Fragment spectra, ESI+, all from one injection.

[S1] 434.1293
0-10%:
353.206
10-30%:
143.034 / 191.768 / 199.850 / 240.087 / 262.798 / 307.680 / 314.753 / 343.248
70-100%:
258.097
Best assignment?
Precursor loses C6H8O6 to 258.097. Formula candidates: C14H26N3NaO9P+ (40% of fragment height). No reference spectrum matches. It comes off at 104 s.

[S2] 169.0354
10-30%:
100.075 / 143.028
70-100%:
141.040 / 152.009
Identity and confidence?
Precursor loses NH3 to 152.009, CO to 141.040. Likely Uric acid, O=c1[nH]c(=O)c2[nH]c(O)nc2[nH]1 (C5H4N4O3, [M+H]+). It comes off at 82 s.
Chance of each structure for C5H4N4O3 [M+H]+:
  Uric acid, O=c1[nH]c(=O)c2[nH]c(O)nc2[nH]1, p=73%
  2,4-dihydro-1H-pyrazolo[4,3-d]pyrimidine-3,5,7-trione, O=c1[nH]c(=O)c2[nH][nH]c(=O)c2[nH]1, p=4%
  other, p=23%

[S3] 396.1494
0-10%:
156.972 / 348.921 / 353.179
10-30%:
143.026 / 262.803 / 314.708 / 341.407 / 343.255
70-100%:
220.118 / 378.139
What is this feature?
Precursor loses H2O to 378.139, C6H8O6 to 220.118. No confident formula. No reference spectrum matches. It comes off at 117 s.

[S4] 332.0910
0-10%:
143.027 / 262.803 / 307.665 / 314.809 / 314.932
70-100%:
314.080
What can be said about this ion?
Precursor loses H2O to 314.080. Formula candidates: C20H14NO4+ (22% of fragment height); C12H18N3O6S+ (28% of fragment height). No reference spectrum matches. It comes off at 91 s.

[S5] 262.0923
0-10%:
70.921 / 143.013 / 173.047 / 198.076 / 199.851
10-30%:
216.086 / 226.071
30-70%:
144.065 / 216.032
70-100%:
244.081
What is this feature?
Precursor loses H2O to 244.081, 2 H2O to 226.071, CH2O2 to 216.086. Fragments: 244.081 C10H14NO6+, 216.086 C9H14NO5+, 144.065 C6H10NO3+. Likely formula C10H15NO7 ([M+H]+, ion C10H16NO7+). It comes off at 115 s.
Chance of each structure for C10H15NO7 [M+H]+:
  2-(3-carboxypropanoylamino)hexanedioic acid, O=C(O)CCCC(NC(=O)CCC(=O)O)C(=O)O, p=33%
  other, p=67%

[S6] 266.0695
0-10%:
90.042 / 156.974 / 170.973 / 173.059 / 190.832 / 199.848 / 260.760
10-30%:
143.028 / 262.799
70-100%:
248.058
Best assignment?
Precursor loses H2O to 248.058. Ion formula probably C9H16NO6S+. This scan alone may not settle the call. It comes off at 104 s.

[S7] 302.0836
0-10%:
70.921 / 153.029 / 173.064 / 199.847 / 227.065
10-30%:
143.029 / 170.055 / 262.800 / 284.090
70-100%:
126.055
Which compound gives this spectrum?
No confident formula. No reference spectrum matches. It comes off at 79 s.

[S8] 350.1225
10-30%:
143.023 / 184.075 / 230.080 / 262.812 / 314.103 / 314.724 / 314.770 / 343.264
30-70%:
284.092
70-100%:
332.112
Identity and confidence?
Precursor loses H2O to 332.112. Ion formula probably C17H20NO7+. This scan alone may not settle the call. It comes off at 115 s.

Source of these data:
Sample origin: Homo sapiens
Instrument: LTQ Orbitrap
Time: 360 min
Treatment: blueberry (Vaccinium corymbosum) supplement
Method: positive ionization, DDA, LTQ Orbitrap
Material: urine
Project: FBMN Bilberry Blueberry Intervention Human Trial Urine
